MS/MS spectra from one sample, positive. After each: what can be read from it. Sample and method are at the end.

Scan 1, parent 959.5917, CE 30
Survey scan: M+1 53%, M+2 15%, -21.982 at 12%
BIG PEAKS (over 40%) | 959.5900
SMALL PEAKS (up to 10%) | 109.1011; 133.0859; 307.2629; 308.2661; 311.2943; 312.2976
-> Fragments with one fitting formula: 133.0859 C6H13O3+, 109.1011 C8H13+. Often a marker: 133.0859 (polyethylene glycol unit); isomers are possible. No confident formula. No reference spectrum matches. RT = 6.9 min

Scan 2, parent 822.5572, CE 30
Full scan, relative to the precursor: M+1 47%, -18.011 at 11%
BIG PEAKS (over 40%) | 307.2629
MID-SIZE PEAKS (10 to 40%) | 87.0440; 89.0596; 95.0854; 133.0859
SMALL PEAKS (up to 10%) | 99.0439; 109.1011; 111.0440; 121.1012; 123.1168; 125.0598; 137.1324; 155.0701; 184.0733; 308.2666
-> Ion C42H80NO14+, likely [M+NH4]+ of C42H76O14; structure open. (p = 0.76). RT = 6.9 min.
Peak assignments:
- 307.2629 C20H35O2+
- 155.0701 C8H11O3+
- 133.0859 C6H13O3+
- 111.0440 C6H7O2+
- 109.1011 C8H13+
- 99.0439 C5H7O2+
- 95.0854 C7H11+
- 89.0596 C4H9O2+
- 87.0440 C4H7O2+

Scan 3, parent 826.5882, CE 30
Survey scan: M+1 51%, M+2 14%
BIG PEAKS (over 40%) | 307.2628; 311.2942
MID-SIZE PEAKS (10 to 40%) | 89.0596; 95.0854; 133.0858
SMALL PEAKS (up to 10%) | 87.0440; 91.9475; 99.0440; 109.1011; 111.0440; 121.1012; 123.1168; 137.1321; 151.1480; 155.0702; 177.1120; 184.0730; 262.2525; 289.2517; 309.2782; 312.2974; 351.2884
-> Ion C42H84NO14+, likely [M+NH4]+ of C42H80O14; structure open. A better scan would help confirm this. (p = 0.74). RT = 6.9 min.
Peak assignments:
- 311.2942 C20H39O2+
- 309.2782 C20H37O2+
- 307.2628 C20H35O2+
- 289.2517 C20H33O+
- 133.0858 C6H13O3+
- 123.1168 C9H15+
- 109.1011 C8H13+
- 99.0440 C5H7O2+
- 95.0854 C7H11+
- 89.0596 C4H9O2+
- 87.0440 C4H7O2+
Candidates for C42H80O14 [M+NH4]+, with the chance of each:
- CCCCCC=CCC=CCCCCCCCC(=O)OCCOCCOCCOCCOCCOCCOCCOCCOCCOCCOCCOCCO (in silico): 0.13
- other: 0.87

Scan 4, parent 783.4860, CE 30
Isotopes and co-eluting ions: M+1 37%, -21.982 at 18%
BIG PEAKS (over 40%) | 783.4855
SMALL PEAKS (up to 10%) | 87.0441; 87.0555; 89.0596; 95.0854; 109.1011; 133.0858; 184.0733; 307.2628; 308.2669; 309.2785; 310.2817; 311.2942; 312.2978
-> Fragments with one fitting formula: 133.0858 C6H13O3+, 109.1011 C8H13+, 95.0854 C7H11+, 89.0596 C4H9O2+, 87.0555 C3H7N2O+, 87.0441 C4H7O2+. Often a marker: 133.0858 (polyethylene glycol unit), 89.0596 (polyethylene glycol unit); isomers are possible. No confident formula. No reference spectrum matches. RT = 6.9 min

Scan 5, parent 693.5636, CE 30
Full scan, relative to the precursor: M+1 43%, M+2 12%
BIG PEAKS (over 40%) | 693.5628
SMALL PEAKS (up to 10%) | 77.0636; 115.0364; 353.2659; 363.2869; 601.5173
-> Tentative composition C40H78NaO7+. (p = 0.60). RT = 7.0 min.
Peak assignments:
- 693.5628 C40H78NaO7+ (precursor)
- 363.2869 C21H40NaO3+
- 353.2659 C19H38NaO4+
- 115.0364 C3H8NaO3+

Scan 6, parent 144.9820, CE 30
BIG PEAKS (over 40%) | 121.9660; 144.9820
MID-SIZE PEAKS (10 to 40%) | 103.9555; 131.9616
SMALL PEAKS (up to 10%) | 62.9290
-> Reads as inorganic or metal-containing ion. (p = 0.80). RT = 7.0 min

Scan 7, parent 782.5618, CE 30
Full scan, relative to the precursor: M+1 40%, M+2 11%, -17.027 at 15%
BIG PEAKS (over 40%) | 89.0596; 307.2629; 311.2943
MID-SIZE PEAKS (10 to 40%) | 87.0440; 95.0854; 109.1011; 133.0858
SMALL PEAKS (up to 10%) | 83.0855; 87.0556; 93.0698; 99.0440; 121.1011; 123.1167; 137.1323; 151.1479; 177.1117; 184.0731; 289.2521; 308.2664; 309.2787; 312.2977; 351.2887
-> Ion C40H80NO13+, likely [M+NH4]+ of C40H76O13; structure open. A better scan would help confirm this. (p = 0.74). RT = 7.0 min.
Peak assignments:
- 351.2887 C22H39O3+
- 311.2943 C20H39O2+
- 309.2787 C20H37O2+
- 307.2629 C20H35O2+
- 289.2521 C20H33O+
- 177.1117 C8H17O4+
- 151.1479 C11H19+
- 137.1323 C10H17+
- 133.0858 C6H13O3+
- 123.1167 C9H15+
- 109.1011 C8H13+
- 99.0440 C5H7O2+
- 95.0854 C7H11+
- 89.0596 C4H9O2+
- 87.0440 C4H7O2+
Candidates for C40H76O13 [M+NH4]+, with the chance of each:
- CCCCCC=CCC=CCCCCCCCC(=O)OCCOCCOCCOCCOCCOCCOCCOCCOCCOCCOCCO (in silico): 0.14
- other: 0.86

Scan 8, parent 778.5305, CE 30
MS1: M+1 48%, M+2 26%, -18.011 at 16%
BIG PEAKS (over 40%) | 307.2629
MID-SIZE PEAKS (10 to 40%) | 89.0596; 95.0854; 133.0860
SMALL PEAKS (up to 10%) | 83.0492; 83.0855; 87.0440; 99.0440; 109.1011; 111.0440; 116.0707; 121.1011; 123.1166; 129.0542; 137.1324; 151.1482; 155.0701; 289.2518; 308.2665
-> Tentative composition C40H76NO13+. (p = 0.69). RT = 7.0 min.
Peak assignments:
- 307.2629 C20H35O2+
- 155.0701 C8H11O3+
- 133.0860 C6H13O3+
- 123.1166 C9H15+
- 111.0440 C6H7O2+
- 109.1011 C8H13+
- 99.0440 C5H7O2+
- 95.0854 C7H11+
- 89.0596 C4H9O2+
- 87.0440 C4H7O2+

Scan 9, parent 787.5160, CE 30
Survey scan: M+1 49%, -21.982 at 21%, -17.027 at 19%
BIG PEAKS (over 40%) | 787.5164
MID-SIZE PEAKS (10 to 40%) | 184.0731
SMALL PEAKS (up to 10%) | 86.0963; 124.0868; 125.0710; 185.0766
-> Fragments with one fitting formula: 125.0710 C6H9N2O+, 124.0868 C6H10N3+. No confident formula. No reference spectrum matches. RT = 7.0 min

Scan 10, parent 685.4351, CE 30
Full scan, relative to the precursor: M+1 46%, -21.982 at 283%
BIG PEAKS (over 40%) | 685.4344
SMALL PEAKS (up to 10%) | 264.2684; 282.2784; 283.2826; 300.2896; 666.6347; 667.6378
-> The ion is C42H63NaO4P+. This ion alone may not settle the call. RT = 7.0 min

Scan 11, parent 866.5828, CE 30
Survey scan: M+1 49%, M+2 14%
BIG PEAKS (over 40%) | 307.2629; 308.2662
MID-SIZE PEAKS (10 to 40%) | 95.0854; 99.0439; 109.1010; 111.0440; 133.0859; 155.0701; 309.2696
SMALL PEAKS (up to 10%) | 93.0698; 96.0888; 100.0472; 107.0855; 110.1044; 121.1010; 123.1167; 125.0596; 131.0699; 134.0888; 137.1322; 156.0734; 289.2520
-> Tentative composition C44H84NO15+. (p = 0.68). RT = 7.0 min.
Peak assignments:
- 307.2629 C20H35O2+
- 289.2520 C20H33O+
- 155.0701 C8H11O3+
- 137.1322 C10H17+
- 133.0859 C6H13O3+
- 131.0699 C6H11O3+
- 125.0596 C7H9O2+
- 123.1167 C9H15+
- 121.1010 C9H13+
- 111.0440 C6H7O2+
- 109.1010 C8H13+
- 107.0855 C8H11+
- 99.0439 C5H7O2+
- 95.0854 C7H11+

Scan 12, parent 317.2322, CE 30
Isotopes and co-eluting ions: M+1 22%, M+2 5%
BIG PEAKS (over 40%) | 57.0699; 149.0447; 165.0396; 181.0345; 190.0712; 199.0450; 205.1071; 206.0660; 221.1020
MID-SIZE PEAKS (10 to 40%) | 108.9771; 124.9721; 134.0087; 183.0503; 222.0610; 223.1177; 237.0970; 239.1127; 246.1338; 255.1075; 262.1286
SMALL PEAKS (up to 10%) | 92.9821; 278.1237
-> Fragments with one fitting formula: 149.0447 C5H9O5+, 57.0699 C4H9+. No confident formula. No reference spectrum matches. RT = 7.0 min

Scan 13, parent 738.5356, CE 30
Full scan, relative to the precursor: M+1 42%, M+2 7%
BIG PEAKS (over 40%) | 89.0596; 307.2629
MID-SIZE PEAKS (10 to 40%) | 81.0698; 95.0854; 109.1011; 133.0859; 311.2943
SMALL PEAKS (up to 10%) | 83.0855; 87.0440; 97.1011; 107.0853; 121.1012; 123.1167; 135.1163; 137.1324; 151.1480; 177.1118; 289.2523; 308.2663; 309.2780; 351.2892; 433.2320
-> Tentatively CCCCCC=CCC=CCCCCCCCC(=O)OCCOCCOCCOCCOCCOCCOCCOCCOCCOCCO or a related isomer (C38H72O12, [M+NH4]+). (p = 0.64). RT = 7.0 min.
Peak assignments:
- 351.2892 C22H39O3+
- 311.2943 C20H39O2+
- 307.2629 C20H35O2+
- 289.2523 C20H33O+
- 137.1324 C10H17+
- 133.0859 C6H13O3+
- 123.1167 C9H15+
- 109.1011 C8H13+
- 95.0854 C7H11+
- 89.0596 C4H9O2+
- 87.0440 C4H7O2+
- 81.0698 C6H9+
Candidates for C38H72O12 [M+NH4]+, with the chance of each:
- CCCCCC=CCC=CCCCCCCCC(=O)OCCOCCOCCOCCOCCOCCOCCOCCOCCOCCO: 0.64
- other: 0.36

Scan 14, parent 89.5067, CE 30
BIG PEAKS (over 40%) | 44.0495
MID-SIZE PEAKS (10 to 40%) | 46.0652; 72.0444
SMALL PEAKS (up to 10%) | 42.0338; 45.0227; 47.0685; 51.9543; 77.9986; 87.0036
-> No confident formula. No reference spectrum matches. RT = 7.0 min

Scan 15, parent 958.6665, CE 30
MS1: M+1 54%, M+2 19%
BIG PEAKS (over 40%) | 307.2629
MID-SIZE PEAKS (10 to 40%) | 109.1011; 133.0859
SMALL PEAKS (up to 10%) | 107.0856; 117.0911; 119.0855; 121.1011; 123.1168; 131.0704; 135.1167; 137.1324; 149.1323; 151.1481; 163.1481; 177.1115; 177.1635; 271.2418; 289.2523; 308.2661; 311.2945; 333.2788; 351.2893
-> Fragments with one fitting formula: 133.0859 C6H13O3+, 123.1168 C9H15+, 121.1011 C9H13+, 109.1011 C8H13+. Often a marker: 133.0859 (polyethylene glycol unit); isomers are possible. No confident formula. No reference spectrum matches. RT = 7.0 min

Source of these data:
Organism: Lacticaseibacillus casei
Instrument: Thermo Orbitrap Exploris 120
Genotype: evolved strain
Material: bacterial cells
Time: 2 hours
Medium: MRS
Treatment: hydrogen peroxide oxidative stress
Dose: 1.5 mM
Method: positive ion mode, reversed phase
Data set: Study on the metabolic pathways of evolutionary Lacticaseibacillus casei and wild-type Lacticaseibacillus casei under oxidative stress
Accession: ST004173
